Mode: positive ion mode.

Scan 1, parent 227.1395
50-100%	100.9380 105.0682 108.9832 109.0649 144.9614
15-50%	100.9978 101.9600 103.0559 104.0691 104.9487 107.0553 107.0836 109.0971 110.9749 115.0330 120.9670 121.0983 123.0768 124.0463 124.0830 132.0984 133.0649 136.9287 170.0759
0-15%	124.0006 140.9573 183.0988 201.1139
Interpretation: By mass alone: 109.0649 C7H9O+. It comes off at 28.1 min.

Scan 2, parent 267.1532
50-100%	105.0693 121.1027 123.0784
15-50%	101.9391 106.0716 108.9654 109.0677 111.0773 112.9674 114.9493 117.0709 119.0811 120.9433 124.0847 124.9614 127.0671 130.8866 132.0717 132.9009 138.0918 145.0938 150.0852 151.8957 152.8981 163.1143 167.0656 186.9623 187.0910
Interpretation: By mass alone: 138.0918 C8H12NO+, 119.0811 C4H11N2O2+, 105.0693 C8H9+. It comes off at 28.1 min.

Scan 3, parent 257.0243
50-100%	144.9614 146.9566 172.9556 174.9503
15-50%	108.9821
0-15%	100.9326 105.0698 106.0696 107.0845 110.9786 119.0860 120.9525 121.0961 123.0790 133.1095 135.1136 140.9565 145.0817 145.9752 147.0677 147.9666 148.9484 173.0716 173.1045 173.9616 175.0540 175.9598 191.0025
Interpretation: Reads as inorganic or metal-containing ion. Estimated probability 0.80. It comes off at 28.2 min.

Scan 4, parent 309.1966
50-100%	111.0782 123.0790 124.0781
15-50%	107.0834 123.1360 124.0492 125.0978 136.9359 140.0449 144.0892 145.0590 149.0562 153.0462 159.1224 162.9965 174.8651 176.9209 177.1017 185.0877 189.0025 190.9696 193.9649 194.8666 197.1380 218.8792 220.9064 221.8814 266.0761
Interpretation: No annotation. It comes off at 27.9 min.

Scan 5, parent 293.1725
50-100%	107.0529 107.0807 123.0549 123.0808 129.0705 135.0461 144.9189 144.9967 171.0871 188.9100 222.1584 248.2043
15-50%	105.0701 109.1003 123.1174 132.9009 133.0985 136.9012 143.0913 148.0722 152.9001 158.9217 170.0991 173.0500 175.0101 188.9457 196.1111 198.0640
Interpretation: By mass alone: 171.0871 C6H11N4O2+. It comes off at 28.2 min.

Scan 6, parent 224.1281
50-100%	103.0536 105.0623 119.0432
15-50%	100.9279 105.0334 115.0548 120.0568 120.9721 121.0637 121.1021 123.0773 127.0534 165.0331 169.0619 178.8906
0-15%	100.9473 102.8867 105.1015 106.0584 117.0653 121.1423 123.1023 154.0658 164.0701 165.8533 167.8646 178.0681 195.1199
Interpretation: Fragments: 121.1021 C9H13+, 115.0548 C9H7+, 103.0536 C8H7+. Tentative composition C12H18NO3+. Some main peaks are unassigned, so the spectrum may be mixed. It comes off at 28.0 min.

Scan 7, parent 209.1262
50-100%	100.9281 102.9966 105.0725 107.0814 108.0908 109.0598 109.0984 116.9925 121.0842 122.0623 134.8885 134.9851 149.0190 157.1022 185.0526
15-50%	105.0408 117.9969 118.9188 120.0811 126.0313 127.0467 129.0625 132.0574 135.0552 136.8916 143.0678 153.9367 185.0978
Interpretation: By mass alone: 107.0814 C3H11N2O2+. It comes off at 28.0 min.

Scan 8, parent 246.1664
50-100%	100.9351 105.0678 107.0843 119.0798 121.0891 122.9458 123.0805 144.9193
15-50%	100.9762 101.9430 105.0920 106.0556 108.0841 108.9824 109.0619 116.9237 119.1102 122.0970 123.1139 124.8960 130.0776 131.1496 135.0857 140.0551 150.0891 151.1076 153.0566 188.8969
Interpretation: No confident match or formula. It comes off at 28.2 min.

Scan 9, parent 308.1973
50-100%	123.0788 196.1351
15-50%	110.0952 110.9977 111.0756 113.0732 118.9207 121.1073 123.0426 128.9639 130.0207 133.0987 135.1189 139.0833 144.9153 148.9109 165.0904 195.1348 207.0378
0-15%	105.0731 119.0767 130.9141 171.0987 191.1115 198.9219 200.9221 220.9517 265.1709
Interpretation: Tentative composition C16H26N3O3+. Some main peaks are unassigned, so the spectrum may be mixed. It comes off at 28.2 min.

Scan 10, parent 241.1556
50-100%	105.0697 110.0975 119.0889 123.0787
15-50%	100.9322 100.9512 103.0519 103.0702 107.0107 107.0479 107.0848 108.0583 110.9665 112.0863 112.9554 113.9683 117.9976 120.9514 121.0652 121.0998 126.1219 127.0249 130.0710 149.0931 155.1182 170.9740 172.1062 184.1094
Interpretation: Tentative composition C12H21N2O3+. A better scan would help confirm this. Some main peaks are unassigned, so the spectrum may be mixed. It comes off at 27.8 min.

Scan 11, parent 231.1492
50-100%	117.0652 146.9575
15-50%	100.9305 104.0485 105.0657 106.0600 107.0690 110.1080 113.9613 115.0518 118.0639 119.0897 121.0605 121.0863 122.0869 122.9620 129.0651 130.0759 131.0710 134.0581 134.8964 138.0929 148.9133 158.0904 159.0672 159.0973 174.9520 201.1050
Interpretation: No confident match or formula. It comes off at 28.3 min.

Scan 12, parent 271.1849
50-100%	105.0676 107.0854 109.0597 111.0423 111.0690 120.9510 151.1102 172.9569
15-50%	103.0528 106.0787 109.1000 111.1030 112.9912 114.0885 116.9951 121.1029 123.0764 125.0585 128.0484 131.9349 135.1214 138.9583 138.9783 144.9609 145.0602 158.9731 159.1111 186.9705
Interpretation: By mass alone: 107.0854 C8H11+. It comes off at 28.1 min.

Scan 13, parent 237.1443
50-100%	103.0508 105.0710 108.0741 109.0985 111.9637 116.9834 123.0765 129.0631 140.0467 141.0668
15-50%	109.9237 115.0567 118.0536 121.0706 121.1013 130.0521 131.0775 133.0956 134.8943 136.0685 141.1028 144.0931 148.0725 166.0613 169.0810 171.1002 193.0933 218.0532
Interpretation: Mass differences fit C5H8 to 169.0810. It comes off at 28.2 min.

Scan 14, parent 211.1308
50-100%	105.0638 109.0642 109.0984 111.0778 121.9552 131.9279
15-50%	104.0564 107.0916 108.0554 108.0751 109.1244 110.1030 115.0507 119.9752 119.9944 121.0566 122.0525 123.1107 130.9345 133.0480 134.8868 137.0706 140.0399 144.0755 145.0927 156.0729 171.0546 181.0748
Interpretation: By mass alone: 137.0706 C7H9N2O+, 108.0554 C5H6N3+. It comes off at 28.3 min.

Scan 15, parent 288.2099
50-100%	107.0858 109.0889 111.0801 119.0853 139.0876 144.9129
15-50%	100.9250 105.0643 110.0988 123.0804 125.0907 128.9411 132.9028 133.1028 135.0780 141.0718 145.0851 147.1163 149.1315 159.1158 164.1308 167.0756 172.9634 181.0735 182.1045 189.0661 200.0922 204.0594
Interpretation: By mass alone: 111.0801 C7H11O+. It comes off at 28.3 min.

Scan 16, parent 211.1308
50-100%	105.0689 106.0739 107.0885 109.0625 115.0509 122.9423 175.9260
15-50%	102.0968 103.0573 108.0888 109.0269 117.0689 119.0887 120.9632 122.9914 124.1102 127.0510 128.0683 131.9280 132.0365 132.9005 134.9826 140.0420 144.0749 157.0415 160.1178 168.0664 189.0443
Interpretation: Unassigned. It comes off at 27.9 min.

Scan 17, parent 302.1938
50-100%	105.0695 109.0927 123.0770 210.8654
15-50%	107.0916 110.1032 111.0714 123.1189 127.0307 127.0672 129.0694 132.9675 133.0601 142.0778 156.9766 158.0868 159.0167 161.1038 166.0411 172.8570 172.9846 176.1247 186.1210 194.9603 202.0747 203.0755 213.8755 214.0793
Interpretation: By mass alone: 129.0694 C10H9+, 105.0695 C8H9+. It comes off at 28.0 min.

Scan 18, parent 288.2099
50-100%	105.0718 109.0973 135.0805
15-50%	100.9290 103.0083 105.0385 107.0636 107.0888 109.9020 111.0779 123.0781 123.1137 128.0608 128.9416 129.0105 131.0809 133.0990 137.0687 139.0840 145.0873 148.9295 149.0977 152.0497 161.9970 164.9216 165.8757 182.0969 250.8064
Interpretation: No confident match or formula. It comes off at 27.8 min.

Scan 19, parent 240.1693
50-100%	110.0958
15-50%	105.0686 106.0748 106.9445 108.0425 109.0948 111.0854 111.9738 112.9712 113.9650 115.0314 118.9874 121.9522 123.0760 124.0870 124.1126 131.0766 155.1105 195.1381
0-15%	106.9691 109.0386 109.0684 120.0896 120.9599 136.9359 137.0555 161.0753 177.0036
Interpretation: By mass alone: 124.1126 C8H14N+, 124.0870 C6H10N3+. It comes off at 27.8 min.

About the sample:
Acquired on: 6530 QTOF/MS
Run type: blank
Data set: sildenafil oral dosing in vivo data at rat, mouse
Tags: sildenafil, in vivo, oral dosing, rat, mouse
